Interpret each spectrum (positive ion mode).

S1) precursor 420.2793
81.0696 3 C6H9+
83.0857 9 C6H11+
97.1023 4 C7H13+
109.1015 5 C8H13+
121.1023 4 C9H13+
122.0280 27 C3H8NO2S+
123.1183 3 C9H15+
125.1338 3 C9H17+
135.1187 4 C10H15+
147.1171 4 C11H15+
151.1143 3 C10H15O+
155.1062 3 C9H15O2+
157.1065 4 C9H17S+
161.1343 4 C12H17+
167.1458 4 C11H19O+
169.1278 2
173.1193 5 C9H17O3+
175.1499 3 C13H19+
232.1402 4 C11H22NO2S+ loss of C10H20O3
233.2306 6 C17H29+ loss of C4H13NO5S
245.2291 7
261.2239 3
263.2390 10 C18H31O+ loss of C3H11NO4S
264.2430 3
279.2341 17 C18H31O2+ loss of C3H11NO3S
280.2381 3
281.2482 7 C18H33O2+ loss of C3H9NO3S
297.2438 18 C18H33O3+ loss of C3H9NO2S
298.2451 7
299.2577 3 C18H35O3+ loss of C3H7NO2S
400.2467 2
402.2685 25 C21H40NO4S+ loss of H2O
403.2619 7
404.2696 3
418.2640 36
420.2800 100 precursor
-> Likely formula C21H41NO5S ([M+H]+, ion C21H42NO5S+). Estimated probability 0.80. Observed at 337 s.

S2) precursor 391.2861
105.0708 5 C8H9+
109.1012 4
119.0866 4 C9H11+
131.0864 4
133.1028 11 C10H13+
145.1007 3
147.1202 8
157.1034 4
161.1354 6 C12H17+
167.1059 4
171.1172 5 C13H15+
173.1340 4 C13H17+
175.1521 5
199.1123 3
199.1517 5 C15H19+ loss of C9H20O4
201.1653 4
207.1423 4
213.1675 7 C16H21+ loss of C8H18O4
227.1821 3
241.1964 3
245.1581 3
247.1748 3
261.1808 5
275.1964 5
281.1845 3
289.2197 4 C19H29O2+ loss of C5H10O2
313.2205 3
337.2533 6 C24H33O+ loss of 3 H2O
354.2556 4
355.2650 100 C24H35O2+ loss of 2 H2O
356.2664 19
373.2755 47 C24H37O3+ loss of H2O
374.2775 10
389.2719 9
389.3102 28
391.2859 11 precursor
-> Likely cholic acid, CC(CCC(=O)O)C1CCC2C3C(O)CC4CC(O)CCC4(C)C3CC(O)C12C or a close isomer (C24H40O5, [M+H-H2O]+). Likely class: Steroids and steroid derivatives. Estimated probability 0.74. Observed at 338 s.
Structure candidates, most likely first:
- cholic acid, CC(CCC(=O)O)C1CCC2C3C(O)CC4CC(O)CCC4(C)C3CC(O)C12C as [M+H-H2O]+ 35%
- CC(CCC(=O)O)C1CCC2C3CCC4CC(O)CCC4(C)C34OC4CC12C as [M+H]+ 4%
- 3beta-Hydroxy-11-oxo-5beta-cholan-24-oic Acid, CC(CCC(=O)O)C1CCC2C3CCC4CC(O)CCC4(C)C3C(=O)CC12C as [M+H]+ 4%
- CC(CCC(=O)O)C1CCC2C3C(O)CC4CC(O)CCC4(C)C3C(O)CC12C as [M+H-H2O]+ 4%
- 3alpha,12alpha,15alpha-Trihydroxy-5beta-cholan-24-oic Acid, CC(CCC(=O)O)C1CC(O)C2C3CCC4CC(O)CCC4(C)C3CC(O)C12C as [M+H-H2O]+ 4%
- other 49%

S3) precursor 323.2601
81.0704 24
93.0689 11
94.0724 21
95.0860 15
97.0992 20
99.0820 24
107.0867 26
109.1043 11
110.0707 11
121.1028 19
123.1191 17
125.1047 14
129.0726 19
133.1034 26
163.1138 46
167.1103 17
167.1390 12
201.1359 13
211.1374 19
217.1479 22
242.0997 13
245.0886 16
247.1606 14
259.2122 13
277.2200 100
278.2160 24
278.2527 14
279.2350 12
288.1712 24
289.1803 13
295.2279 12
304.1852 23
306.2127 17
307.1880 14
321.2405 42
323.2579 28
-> Best ion formula, uncertain: C20H35O3+. This scan alone may not settle the call. Observed at 330 s.

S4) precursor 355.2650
81.0661 3
83.0844 2 C6H11+
107.0855 3 C8H11+
119.0869 4 C9H11+
121.1005 3 C9H13+
133.1021 5 C10H13+
143.0852 2 C11H11+
145.1035 7 C11H13+
147.1168 7 C11H15+
155.1067 2 C9H15O2+
159.1140 4
161.1343 5 C12H17+ loss of C12H18O2
171.1204 4
173.1344 5 C13H17+ loss of C11H18O2
177.1687 2
184.1220 4
185.1378 3
191.1119 2
196.1283 3
199.1501 5 C15H19+ loss of C9H16O2
205.1267 3
211.1514 4 C16H19+ loss of C8H16O2
213.1651 12 C16H21+ loss of C8H14O2
214.1704 3
221.1554 2 C14H21O2+ loss of C10H14
225.1658 3 C17H21+ loss of C7H14O2
233.1561 2 C15H21O2+ loss of C9H14
245.1566 7 C16H21O2+ loss of C8H14
247.1737 5 C16H23O2+ loss of C8H12
254.2061 2
255.2114 3 C19H27+ loss of C5H8O2
259.1711 5 C17H23O2+ loss of C7H12
261.1876 5 C17H25O2+ loss of C7H10
337.2529 4 C24H33O+ loss of H2O
353.2345 8
355.2652 100 precursor
-> Best ion formula, uncertain: C24H35O2+. Estimated probability 0.83. Observed at 337 s.

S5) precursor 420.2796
81.0705 9 C6H9+
95.0846 7 C7H11+
97.1024 9 C7H13+
107.0869 4 C8H11+
111.1170 4 C8H15+
119.0860 6 C9H11+
121.1041 4
122.0249 17 C6H4NO2+
125.0983 5 C8H13O+
133.1043 6
135.1185 7 C10H15+
153.1313 3
159.1052 5
161.1348 4 C12H17+
165.1272 8 C11H17O+
193.1576 4
199.1610 3
207.1867 4
245.2299 5 C18H29+ loss of C6H9NO5
246.1610 5
249.2218 4 C17H29O+ loss of C7H9NO4
263.2410 17 C18H31O+ loss of C6H7NO4
277.2160 8 C18H29O2+ loss of C6H9NO3
279.2349 19 C18H31O2+ loss of C6H7NO3
281.2473 11 C18H33O2+ loss of C6H5NO3
282.2449 4 C17H32NO2+ loss of C7H6O3
311.2082 5
323.2661 9
336.2612 6
341.2532 6 C23H33O2+ loss of CH5NO3
402.2697 28 C24H36NO4+ loss of H2O
403.2542 9 C24H35O5+ loss of NH3
404.2665 4
405.2539 4
418.2648 15
420.2786 100 precursor
-> Best ion formula, uncertain: C24H38NO5+. This scan alone may not settle the call. Estimated probability 0.68. Observed at 331 s.

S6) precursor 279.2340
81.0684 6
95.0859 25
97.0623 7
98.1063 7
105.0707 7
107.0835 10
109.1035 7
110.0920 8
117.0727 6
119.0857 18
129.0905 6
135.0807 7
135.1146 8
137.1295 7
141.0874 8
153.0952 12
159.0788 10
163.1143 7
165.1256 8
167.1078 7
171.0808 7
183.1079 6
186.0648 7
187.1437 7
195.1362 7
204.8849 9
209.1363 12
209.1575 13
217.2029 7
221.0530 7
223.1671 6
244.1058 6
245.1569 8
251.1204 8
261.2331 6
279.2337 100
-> Best ion formula, uncertain: C18H31O2+. Observed at 339 s.

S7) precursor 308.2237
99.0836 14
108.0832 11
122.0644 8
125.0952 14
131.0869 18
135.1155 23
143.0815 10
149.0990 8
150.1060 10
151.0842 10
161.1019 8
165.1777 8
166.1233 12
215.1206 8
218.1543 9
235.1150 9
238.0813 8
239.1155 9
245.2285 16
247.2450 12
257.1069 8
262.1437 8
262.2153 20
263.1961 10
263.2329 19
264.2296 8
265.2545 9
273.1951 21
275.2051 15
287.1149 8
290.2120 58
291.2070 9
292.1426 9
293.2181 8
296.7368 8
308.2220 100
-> Best ion formula, uncertain: C18H30NO3+. Observed at 334 s.

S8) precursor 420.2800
81.0700 2 C6H9+
83.0849 5 C6H11+
95.0857 4 C7H11+
97.1013 4 C7H13+
109.0991 3
111.1183 4 C8H15+
121.1025 3 C9H13+
122.0284 24 C3H8NO2S+
123.0313 2
123.1169 3 C9H15+
125.1319 3 C9H17+
135.1182 4 C10H15+
147.1168 2 C11H15+
161.1351 2
165.1297 3 C11H17O+
169.0679 3
169.1261 8
171.1407 3 C10H19O2+
197.1544 2 C12H21O2+
245.2309 4 C15H33S+ loss of C6H9NO5
263.2395 10 C18H31O+ loss of C3H11NO4S
276.1271 3 C12H22NO4S+ loss of C9H20O
277.2170 2 C18H29O2+ loss of C3H13NO3S
279.2342 20 C18H31O2+ loss of C3H11NO3S
280.2391 5
281.2497 10 C18H33O2+ loss of C3H9NO3S
297.2438 22 C18H33O3+ loss of C3H9NO2S
298.2481 3
299.2583 3 C18H35O3+ loss of C3H7NO2S
311.2073 5 C18H31O2S+ loss of C3H11NO3
323.2617 3 C20H35O3+ loss of CH7NO2S
402.2687 28 C21H40NO4S+ loss of H2O
403.2578 11 C21H39O5S+ loss of NH3
404.2624 4
418.2648 33
420.2792 100 precursor
-> Likely formula C21H41NO5S ([M+H]+, ion C21H42NO5S+). Estimated probability 0.80. Observed at 335 s.

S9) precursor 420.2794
83.0842 5 C6H11+
88.0402 3 C3H6NO2+
97.1008 7 C7H13+
107.0840 3
121.1032 5 C9H13+
122.0267 10
125.0997 3
125.1360 3
133.1011 4 C10H13+
141.0932 5 C8H13O2+
147.1190 4 C11H15+
151.1128 4 C10H15O+
155.1052 3
159.1039 3 C8H15O3+
161.1352 4 C12H17+
165.1257 3
175.1488 3 C13H19+
179.1535 3
195.1408 3 C12H19O2+
197.1569 3 C12H21O2+
245.2290 6 C18H29+ loss of C6H9NO5
246.1525 5 C15H20NO2+ loss of C9H18O3
255.1611 3 C14H23O4+ loss of C10H15NO
263.2383 8 C18H31O+ loss of C6H7NO4
277.2214 3
279.2298 7
280.2400 3
281.2491 11 C18H33O2+ loss of C6H5NO3
282.2600 3
313.2181 3 C21H29O2+ loss of C3H9NO3
400.2514 3
402.2685 25 C24H36NO4+ loss of H2O
403.2569 11
405.2662 6
418.2618 14
420.2799 100 precursor
-> Best ion formula, uncertain: C24H38NO5+. This scan alone may not settle the call. Estimated probability 0.77. Observed at 332 s.

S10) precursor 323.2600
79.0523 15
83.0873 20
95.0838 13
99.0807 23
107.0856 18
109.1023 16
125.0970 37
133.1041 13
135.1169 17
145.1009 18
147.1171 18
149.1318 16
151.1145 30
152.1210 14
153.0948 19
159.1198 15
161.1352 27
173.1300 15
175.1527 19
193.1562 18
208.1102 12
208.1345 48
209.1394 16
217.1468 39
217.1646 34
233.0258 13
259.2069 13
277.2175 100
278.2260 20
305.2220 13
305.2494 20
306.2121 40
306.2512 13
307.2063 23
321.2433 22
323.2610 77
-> Best ion formula, uncertain: C20H35O3+. Observed at 333 s.

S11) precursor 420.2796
83.0862 5 C6H11+
95.0873 8 C7H11+
97.1014 8 C7H13+
109.1024 7 C8H13+
111.1155 4
121.1009 8 C9H13+
122.0275 29 C3H8NO2S+
127.0797 3
127.1103 7
133.1022 8 C10H13+
135.1179 6 C10H15+
137.0965 5 C9H13O+
151.1112 4 C10H15O+
153.1281 10 C10H17O+
155.1062 4 C9H15O2+
161.1354 6
169.1224 12 C10H17O2+
175.1494 4 C13H19+
185.1545 4 C11H21O2+
199.1716 3 C12H23O2+
201.1516 3 C11H21O3+
245.2295 10
263.2385 17 C18H31O+ loss of C3H11NO4S
276.1303 8 C12H22NO4S+ loss of C9H20O
277.2180 3 C18H29O2+ loss of C3H13NO3S
279.2329 21 C18H31O2+ loss of C3H11NO3S
281.2487 12 C18H33O2+ loss of C3H9NO3S
297.2457 17 C18H33O3+ loss of C3H9NO2S
299.2683 5
313.2205 5 C18H33O2S+ loss of C3H9NO3
323.2598 5 C20H35O3+ loss of CH7NO2S
356.2652 5 C20H38NO2S+ loss of CH2O2 + H2O
402.2689 23 C21H40NO4S+ loss of H2O
403.2715 10
418.2642 33
420.2784 100 precursor
-> Likely formula C21H41NO5S ([M+H]+, ion C21H42NO5S+). Estimated probability 0.76. Observed at 334 s.

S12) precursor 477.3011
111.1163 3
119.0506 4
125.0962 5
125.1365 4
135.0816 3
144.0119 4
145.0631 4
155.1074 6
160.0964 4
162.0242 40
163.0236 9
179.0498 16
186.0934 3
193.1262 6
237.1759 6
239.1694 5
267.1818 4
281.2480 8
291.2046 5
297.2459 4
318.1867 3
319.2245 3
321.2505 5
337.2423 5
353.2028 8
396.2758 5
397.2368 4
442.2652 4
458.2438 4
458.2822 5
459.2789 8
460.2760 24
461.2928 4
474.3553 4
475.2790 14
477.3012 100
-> Best ion formula, uncertain: C29H42NaO4+. Another ion of the same compound would help confirm this. Observed at 330 s.

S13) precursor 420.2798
81.0696 3 C6H9+
83.0861 3 C6H11+
95.0874 2 C7H11+
97.1019 2 C7H13+
109.1007 2 C8H13+
111.1186 3 C8H15+
122.0280 12 C3H8NO2S+
125.1339 2 C9H17+
133.1022 3 C10H13+
135.1203 2
137.1346 2 C10H17+
149.1353 2 C11H17+
157.1081 2
161.1335 3 C12H17+
163.1517 2
165.1300 2 C11H17O+
167.1444 2 C11H19O+
169.1234 2 C10H17O2+
173.1202 2
179.1441 2 C12H19O+
193.1620 2 C13H21O+
207.1775 2 C14H23O+
233.2290 3 C17H29+ loss of C4H13NO5S
245.2276 3 C18H29+ loss of C3H13NO5S
263.2394 11 C18H31O+ loss of C3H11NO4S
279.2359 6 C18H31O2+ loss of C3H11NO3S
281.2504 6 C18H33O2+ loss of C3H9NO3S
297.2431 6 C18H33O3+ loss of C3H9NO2S
299.2596 2 C18H35O3+ loss of C3H7NO2S
313.2256 2
385.2409 2 C21H37O4S+ loss of H2O + NH3
402.2704 26 C21H40NO4S+ loss of H2O
403.2640 8
404.2587 2
418.2637 17
420.2797 100 precursor
-> Likely formula C21H41NO5S ([M+H]+, ion C21H42NO5S+). Estimated probability 0.80. Observed at 341 s.

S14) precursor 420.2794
81.0688 2 C6H9+
83.0855 5 C6H11+
95.0869 2 C7H11+
97.1003 2 C7H13+
109.1016 2 C8H13+
111.1175 2 C8H15+
121.1022 3 C9H13+
122.0281 14 C3H8NO2S+
125.1340 2 C9H17+
129.0944 2
133.1054 3 C7H17S+
135.1186 2 C10H15+
137.1354 2
141.0937 2 C8H13O2+
147.1187 2 C11H15+
151.1117 2 C10H15O+
151.1491 2 C11H19+
161.1354 3
165.1310 2
167.1478 3
179.1433 2 C12H19O+
183.1400 3 C11H19O2+
193.1566 2
245.2306 6
263.2392 11 C18H31O+ loss of C3H11NO4S
279.2357 6 C18H31O2+ loss of C3H11NO3S
281.2511 7 C18H33O2+ loss of C3H9NO3S
297.2431 6 C18H33O3+ loss of C3H9NO2S
298.2462 2
299.2620 2 C18H35O3+ loss of C3H7NO2S
313.2198 2 C18H33O2S+ loss of C3H9NO3
402.2695 26 C21H40NO4S+ loss of H2O
403.2594 9
404.2596 2
418.2650 14
420.2800 100 precursor
-> Likely formula C21H41NO5S ([M+H]+, ion C21H42NO5S+). Estimated probability 0.79. Observed at 342 s.

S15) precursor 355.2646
81.0709 5 C6H9+
107.0870 6 C8H11+
119.0866 6 C9H11+
120.0937 3
121.1003 4 C9H13+
124.0418 4
131.0787 3
135.1216 5
142.0815 4
145.1032 11 C11H13+
147.1174 4 C11H15+
158.1081 4
159.1181 11 C12H15+ loss of C12H20O2
160.1262 5
161.1328 4 C12H17+ loss of C12H18O2
183.1174 4 C14H15+ loss of C10H20O2
197.1345 4 C15H17+ loss of C9H18O2
199.1510 4 C15H19+ loss of C9H16O2
201.1502 4
211.1495 4 C16H19+ loss of C8H16O2
213.1635 3 C16H21+ loss of C8H14O2
225.1658 7 C17H21+ loss of C7H14O2
227.1859 7
239.1832 3 C18H23+ loss of C6H12O2
245.1547 5 C16H21O2+ loss of C8H14
247.1724 12 C16H23O2+ loss of C8H12
259.1675 5
261.1847 5 C17H25O2+ loss of C7H10
273.1847 4 C18H25O2+ loss of C6H10
299.2065 3
301.0993 4
319.2439 11 C24H31+ loss of 2 H2O
335.2108 4
338.2648 4
353.2376 8
355.2651 100 precursor
-> Best ion formula, uncertain: C24H35O2+. Estimated probability 0.59. Observed at 339 s.

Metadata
Organism or sample type: Mus musculus
Acquired on: maXis
Preparation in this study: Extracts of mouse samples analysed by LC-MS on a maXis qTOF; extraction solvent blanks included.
Sample metadata: model: MUP-uPA; genotype: Cd8a knockout
Study: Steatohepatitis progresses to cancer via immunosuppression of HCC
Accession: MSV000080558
